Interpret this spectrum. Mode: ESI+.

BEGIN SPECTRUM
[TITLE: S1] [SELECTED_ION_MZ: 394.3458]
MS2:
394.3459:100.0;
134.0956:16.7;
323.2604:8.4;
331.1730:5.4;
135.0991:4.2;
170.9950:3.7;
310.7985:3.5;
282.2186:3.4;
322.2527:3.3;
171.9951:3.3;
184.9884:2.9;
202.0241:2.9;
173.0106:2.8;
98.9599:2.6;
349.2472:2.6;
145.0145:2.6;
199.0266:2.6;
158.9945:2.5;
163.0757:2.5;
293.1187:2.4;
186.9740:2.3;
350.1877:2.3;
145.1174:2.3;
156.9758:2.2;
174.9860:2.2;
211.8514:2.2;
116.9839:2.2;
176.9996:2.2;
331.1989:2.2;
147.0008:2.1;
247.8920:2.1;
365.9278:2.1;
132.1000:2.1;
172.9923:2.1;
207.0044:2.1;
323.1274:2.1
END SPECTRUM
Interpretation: Best ion formula, uncertain: C28H44N+. Retention 3.1 min.

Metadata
Acquired on: maXis
Sample metadata: method: organic extract, maXis; run type: blank
Title: Human dataset
Keywords: Human, Gastrointestinal tract
